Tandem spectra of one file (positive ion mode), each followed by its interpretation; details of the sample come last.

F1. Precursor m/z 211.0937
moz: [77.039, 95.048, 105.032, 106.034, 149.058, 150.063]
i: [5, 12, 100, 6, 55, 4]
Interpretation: Unassigned. Eluted at 4.1 min.

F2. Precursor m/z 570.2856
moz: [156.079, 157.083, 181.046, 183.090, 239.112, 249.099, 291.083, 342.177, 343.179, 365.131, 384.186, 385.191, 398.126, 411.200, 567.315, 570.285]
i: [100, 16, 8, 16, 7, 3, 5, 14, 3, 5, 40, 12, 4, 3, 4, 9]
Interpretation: Tentative formulas, best first: C27H44N3O8S+ 0.16. Eluted at 4.1 min.

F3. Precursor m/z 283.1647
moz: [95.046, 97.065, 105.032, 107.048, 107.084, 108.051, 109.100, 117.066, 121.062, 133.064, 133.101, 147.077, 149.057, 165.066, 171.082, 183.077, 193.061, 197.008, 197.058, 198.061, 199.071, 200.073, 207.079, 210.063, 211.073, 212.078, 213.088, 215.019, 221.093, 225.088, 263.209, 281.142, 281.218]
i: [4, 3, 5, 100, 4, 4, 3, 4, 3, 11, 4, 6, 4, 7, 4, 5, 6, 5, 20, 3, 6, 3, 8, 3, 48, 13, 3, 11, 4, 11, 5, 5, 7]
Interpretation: Tentative formulas, best first: C14H23N2O4+ 0.29. Eluted at 4.1 min.

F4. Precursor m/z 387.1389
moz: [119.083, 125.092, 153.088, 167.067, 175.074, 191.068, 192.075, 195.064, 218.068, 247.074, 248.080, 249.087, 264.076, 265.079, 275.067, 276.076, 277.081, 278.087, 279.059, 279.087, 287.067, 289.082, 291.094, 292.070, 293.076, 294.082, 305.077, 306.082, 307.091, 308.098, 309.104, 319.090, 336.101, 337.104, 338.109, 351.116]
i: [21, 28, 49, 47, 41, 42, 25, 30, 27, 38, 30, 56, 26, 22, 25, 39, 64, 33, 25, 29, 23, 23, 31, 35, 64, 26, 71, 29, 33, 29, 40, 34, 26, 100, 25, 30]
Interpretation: Tentative formulas, best first: C16H23N2O9+ 0.18; C14H24N2NaO9+ 0.08. Losses from the precursor: 2 H2O to 351.116. Eluted at 4.2 min.

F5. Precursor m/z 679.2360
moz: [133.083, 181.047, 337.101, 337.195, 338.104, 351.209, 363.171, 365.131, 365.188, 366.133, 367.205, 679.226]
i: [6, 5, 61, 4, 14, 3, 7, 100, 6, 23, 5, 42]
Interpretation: C34H40NaO13+; most likely C34H40O13 as [M+Na]+. No structure assigned. Another ion of the same compound would help confirm this. Eluted at 4.2 min.
Peak formulas, by exact mass: 679.226 C34H40NaO13+ precursor; 181.047 C7H10NaO4+

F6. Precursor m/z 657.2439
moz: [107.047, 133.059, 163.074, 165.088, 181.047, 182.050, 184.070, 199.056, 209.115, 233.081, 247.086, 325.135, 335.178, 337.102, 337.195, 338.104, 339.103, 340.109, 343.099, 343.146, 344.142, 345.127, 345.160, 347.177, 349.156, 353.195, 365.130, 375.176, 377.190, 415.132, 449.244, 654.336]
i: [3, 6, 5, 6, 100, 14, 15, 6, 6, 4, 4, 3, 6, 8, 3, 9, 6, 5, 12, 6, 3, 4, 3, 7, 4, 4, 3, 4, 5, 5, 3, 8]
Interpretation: Unknown. Eluted at 4.2 min.

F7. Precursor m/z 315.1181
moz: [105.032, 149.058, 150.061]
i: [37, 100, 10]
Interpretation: Tentative formulas, best first: C13H19N2O7+ 0.29. Eluted at 4.3 min.

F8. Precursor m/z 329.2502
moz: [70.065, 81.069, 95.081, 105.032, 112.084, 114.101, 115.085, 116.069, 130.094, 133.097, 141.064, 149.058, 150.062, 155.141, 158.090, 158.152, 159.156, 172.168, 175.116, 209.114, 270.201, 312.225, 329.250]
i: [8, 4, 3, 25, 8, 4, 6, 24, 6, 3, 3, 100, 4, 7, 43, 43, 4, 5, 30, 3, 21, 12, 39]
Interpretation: Losses from the precursor: NH3 to 312.225. Low-mass fragments fit 116.069 C5H10NO2+, 115.085 C5H11N2O+, 70.065 C4H8N+. Eluted at 4.5 min.

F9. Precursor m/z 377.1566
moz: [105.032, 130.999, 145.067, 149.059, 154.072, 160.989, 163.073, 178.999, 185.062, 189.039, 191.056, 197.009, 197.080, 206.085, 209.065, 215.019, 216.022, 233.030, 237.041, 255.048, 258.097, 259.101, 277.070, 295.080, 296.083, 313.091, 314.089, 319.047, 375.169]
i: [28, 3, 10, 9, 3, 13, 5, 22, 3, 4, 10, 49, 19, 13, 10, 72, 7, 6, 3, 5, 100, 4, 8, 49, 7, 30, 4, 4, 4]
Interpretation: Tentative formulas, best first: C16H29N2O4S2+ 0.13. Eluted at 4.6 min.

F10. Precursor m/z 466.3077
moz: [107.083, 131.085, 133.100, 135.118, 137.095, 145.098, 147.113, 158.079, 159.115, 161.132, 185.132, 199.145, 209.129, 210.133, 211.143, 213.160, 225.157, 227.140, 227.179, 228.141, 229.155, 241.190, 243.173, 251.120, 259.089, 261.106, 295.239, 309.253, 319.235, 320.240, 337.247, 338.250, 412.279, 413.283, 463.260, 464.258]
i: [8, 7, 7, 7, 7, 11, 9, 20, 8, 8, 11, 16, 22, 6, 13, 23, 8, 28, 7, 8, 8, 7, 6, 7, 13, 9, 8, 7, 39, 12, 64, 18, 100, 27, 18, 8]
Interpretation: Ion formula probably C26H42NO6+. What was isolated is the M+2 isotope of that ion. Eluted at 4.8 min.

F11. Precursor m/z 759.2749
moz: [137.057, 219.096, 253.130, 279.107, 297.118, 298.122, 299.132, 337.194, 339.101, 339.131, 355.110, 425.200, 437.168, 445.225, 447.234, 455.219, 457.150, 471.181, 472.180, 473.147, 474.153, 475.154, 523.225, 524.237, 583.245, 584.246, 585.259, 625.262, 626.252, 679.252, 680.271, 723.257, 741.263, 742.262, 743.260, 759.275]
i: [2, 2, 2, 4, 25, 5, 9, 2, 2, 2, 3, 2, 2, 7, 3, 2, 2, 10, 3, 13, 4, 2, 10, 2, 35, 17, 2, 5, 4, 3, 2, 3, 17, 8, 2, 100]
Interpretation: Tentative formulas, best first: C34H47O19+ 0.66. Top candidate: [M+H]+ of C34H46O19. Assuming C34H47O19+: fragments: 741.263 C34H45O18+, 679.252 C33H43O15+, 523.225 C19H39O16+, 471.181 C22H31O11+, 447.234 C25H35O7+, 437.168 C18H29O12+, 355.110 C27H15O+, 339.131 C13H23O10+, 339.101 C23H15O3+, 337.194 C26H25+, 299.132 C11H23O9+, 297.118 C11H21O9+, 279.107 C11H19O8+, 253.130 C10H21O7+. Losses from the precursor: H2O to 741.263, C6H8O6 to 583.245. Eluted at 4.9 min.

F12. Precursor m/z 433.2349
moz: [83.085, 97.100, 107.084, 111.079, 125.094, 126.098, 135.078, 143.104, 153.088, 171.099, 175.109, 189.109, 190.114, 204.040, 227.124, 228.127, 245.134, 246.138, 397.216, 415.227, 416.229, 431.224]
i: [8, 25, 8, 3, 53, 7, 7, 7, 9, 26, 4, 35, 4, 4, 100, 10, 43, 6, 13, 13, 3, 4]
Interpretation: Losses from the precursor: 2 H2O to 397.216. Low-mass fragments fit 97.100 C7H13+, 83.085 C6H11+. Eluted at 4.9 min.

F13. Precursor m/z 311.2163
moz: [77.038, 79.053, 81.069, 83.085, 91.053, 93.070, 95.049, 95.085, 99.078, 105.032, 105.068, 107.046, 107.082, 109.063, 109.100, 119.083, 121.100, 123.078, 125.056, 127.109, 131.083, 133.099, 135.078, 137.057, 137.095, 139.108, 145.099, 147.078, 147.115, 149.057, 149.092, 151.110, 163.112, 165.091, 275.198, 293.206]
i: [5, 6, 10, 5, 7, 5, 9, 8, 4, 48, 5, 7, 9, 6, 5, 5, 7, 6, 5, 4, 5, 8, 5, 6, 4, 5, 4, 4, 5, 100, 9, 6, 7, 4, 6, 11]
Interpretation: Losses from the precursor: H2O to 293.206. Low-mass fragments fit 83.085 C6H11+. Eluted at 4.9 min.

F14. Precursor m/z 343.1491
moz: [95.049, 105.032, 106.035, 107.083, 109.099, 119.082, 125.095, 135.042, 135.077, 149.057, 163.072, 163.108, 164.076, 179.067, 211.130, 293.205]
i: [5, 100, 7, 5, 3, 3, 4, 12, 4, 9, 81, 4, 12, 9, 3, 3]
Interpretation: Tentative formulas, best first: C15H23N2O7+ 0.18. Eluted at 5.0 min.

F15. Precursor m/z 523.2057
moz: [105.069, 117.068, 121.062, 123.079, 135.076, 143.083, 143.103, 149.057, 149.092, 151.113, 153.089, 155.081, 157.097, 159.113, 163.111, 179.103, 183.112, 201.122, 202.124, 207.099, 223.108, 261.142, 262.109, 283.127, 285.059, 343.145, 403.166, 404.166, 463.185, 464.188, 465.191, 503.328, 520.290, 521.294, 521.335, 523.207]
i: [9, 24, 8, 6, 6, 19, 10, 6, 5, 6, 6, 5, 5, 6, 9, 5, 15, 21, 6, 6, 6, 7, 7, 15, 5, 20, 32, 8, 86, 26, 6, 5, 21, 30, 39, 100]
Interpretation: Losses from the precursor: C2H4O2 to 463.185, C6H12O6 to 343.145. Eluted at 5.0 min.

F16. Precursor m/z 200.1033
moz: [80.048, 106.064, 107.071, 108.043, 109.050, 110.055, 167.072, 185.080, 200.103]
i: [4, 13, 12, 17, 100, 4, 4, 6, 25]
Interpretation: Ion formula probably C8H14N3O3+. A better scan would help confirm this. Eluted at 5.1 min.
Peak formulas, by exact mass: 200.103 C8H14N3O3+ precursor; 108.043 C6H6NO+; 107.071 C4H11O3+; 106.064 C7H8N+; 80.048 C5H6N+

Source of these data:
Organism: Homo sapiens
Instrument: maXis
Preparation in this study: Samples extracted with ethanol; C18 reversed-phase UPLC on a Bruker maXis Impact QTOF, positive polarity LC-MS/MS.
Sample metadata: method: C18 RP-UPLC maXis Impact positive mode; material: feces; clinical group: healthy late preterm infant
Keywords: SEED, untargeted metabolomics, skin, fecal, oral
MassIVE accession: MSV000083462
